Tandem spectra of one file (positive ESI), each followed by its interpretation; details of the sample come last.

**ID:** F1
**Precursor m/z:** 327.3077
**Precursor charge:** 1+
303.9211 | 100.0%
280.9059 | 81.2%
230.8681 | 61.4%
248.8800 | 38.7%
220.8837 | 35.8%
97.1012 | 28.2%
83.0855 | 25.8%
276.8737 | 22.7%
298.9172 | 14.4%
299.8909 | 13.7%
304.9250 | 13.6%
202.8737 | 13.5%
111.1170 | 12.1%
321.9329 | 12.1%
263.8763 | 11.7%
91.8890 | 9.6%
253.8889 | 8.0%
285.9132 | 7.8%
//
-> Low-mass fragments fit 111.1170 C8H15+, 97.1012 C7H13+, 83.0855 C6H11+. RT 860 s.

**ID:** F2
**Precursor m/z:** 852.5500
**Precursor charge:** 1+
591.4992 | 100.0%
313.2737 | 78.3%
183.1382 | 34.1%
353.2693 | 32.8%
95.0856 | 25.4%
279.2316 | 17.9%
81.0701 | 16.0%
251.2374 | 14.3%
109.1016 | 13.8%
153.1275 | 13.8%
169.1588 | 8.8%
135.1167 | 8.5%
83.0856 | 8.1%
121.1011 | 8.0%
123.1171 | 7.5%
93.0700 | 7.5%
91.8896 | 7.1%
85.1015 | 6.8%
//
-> Low-mass fragments fit 169.1588 C11H21O+, 153.1275 C10H17O+, 135.1167 C10H15+, 123.1171 C9H15+, 109.1016 C8H13+, 95.0856 C7H11+, 93.0700 C7H9+, 85.1015 C6H13+, 83.0856 C6H11+, 81.0701 C6H9+. RT 861 s.

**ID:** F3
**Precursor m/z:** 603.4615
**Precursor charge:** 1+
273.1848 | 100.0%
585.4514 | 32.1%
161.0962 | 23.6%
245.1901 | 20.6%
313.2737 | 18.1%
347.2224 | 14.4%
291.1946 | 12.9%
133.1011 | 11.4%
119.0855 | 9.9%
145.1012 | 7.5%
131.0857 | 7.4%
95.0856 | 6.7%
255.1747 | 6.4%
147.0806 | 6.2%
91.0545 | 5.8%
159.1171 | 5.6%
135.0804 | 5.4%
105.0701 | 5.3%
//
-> Ion formula probably C37H63O6+. RT 765 s.
Annotated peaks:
  585.4514: C37H61O5+
  347.2224: C21H31O4+
  313.2737: C19H37O3+
  273.1848: C18H25O2+
  255.1747: C18H23O+
  245.1901: C17H25O+
  161.0962: C11H13O+
  159.1171: C12H15+
  147.0806: C10H11O+
  145.1012: C11H13+
  135.0804: C9H11O+
  133.1011: C10H13+
  131.0857: C10H11+
  119.0855: C9H11+
  105.0701: C8H9+
  95.0856: C7H11+
  91.0545: C7H7+

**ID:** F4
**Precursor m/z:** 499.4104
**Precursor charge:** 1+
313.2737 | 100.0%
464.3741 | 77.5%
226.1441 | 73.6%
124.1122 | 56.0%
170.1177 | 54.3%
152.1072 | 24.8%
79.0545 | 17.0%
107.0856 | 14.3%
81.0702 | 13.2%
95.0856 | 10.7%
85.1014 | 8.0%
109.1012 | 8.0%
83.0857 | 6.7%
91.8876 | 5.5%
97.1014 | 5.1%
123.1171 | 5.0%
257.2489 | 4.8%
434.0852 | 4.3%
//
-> Ion formula probably C28H55N2O5+. Confidence 0.51. RT 695 s.
Annotated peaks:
  464.3741: C28H50NO4+
  313.2737: C19H37O3+
  226.1441: C12H20NO3+
  170.1177: C9H16NO2+
  152.1072: C9H14NO+
  124.1122: C8H14N+
  123.1171: C9H15+
  109.1012: C8H13+
  107.0856: C8H11+
  97.1014: C7H13+
  95.0856: C7H11+
  85.1014: C6H13+
  83.0857: C6H11+
  81.0702: C6H9+
  79.0545: C6H7+

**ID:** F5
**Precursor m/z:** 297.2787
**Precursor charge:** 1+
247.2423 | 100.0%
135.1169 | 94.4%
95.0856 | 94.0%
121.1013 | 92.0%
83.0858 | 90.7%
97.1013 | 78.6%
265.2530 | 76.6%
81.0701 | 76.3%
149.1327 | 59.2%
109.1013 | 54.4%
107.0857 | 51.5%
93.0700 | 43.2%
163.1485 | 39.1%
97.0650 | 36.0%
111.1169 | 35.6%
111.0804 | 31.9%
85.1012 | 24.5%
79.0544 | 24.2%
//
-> Likely formula C19H36O2 ([M+H]+, ion C19H37O2+). Confidence 0.84. RT 731 s.
Annotated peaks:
  265.2530: C18H33O+
  247.2423: C18H31+
  163.1485: C12H19+
  149.1327: C11H17+
  135.1169: C10H15+
  111.1169: C8H15+
  111.0804: C7H11O+
  109.1013: C8H13+
  107.0857: C8H11+
  97.1013: C7H13+
  97.0650: C6H9O+
  95.0856: C7H11+
  93.0700: C7H9+
  85.1012: C6H13+
  83.0858: C6H11+
  81.0701: C6H9+
  79.0544: C6H7+

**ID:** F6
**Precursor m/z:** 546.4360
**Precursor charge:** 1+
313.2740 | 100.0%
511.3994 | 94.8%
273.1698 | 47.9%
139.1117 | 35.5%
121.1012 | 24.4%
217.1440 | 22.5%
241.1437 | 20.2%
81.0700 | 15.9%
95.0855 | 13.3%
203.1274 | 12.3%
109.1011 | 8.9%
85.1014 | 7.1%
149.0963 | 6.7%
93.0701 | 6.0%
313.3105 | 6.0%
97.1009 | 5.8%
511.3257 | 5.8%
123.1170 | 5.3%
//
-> Ion formula probably C30H60NO7+. RT 725 s.
Annotated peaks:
  511.3994: C30H55O6+
  313.3105: C20H41O2+
  313.2740: C19H37O3+
  273.1698: C14H25O5+
  241.1437: C13H21O4+
  217.1440: C11H21O4+
  203.1274: C10H19O4+
  149.0963: C10H13O+
  139.1117: C9H15O+
  123.1170: C9H15+
  109.1011: C8H13+
  97.1009: C7H13+
  95.0855: C7H11+
  93.0701: C7H9+
  85.1014: C6H13+
  81.0700: C6H9+

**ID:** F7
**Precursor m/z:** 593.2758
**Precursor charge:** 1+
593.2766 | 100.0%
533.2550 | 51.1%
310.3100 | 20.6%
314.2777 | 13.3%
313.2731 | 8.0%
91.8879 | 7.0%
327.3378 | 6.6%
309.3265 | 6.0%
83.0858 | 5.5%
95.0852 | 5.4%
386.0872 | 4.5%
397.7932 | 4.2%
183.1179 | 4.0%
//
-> Precursor loses C2H4O2 to 533.2550. Low-mass fragments fit 95.0852 C7H11+, 83.0858 C6H11+. RT 686 s.

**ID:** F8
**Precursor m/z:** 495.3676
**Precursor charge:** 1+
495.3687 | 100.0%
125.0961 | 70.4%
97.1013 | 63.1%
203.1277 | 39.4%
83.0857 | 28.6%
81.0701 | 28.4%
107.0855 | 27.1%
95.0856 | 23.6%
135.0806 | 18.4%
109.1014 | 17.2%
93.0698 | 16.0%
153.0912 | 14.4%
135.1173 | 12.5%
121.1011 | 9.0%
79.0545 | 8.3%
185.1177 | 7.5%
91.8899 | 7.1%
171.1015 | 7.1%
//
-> Ion formula probably C29H51O6+. Confidence 0.62. RT 691 s.
Annotated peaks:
  495.3687: C29H51O6+ precursor
  203.1277: C10H19O4+
  185.1177: C10H17O3+
  171.1015: C9H15O3+
  153.0912: C9H13O2+
  135.1173: C10H15+
  135.0806: C9H11O+
  125.0961: C8H13O+
  109.1014: C8H13+
  107.0855: C8H11+
  97.1013: C7H13+
  95.0856: C7H11+
  93.0698: C7H9+
  83.0857: C6H11+
  81.0701: C6H9+
  79.0545: C6H7+

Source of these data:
Instrument: Q Exactive
Preparation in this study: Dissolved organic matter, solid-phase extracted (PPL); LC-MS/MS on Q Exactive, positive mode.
Run details: material: dissolved organic matter; method: Q Exactive, positive mode, MS2
Dataset: DOM Interlab-LCMS Lab1
MassIVE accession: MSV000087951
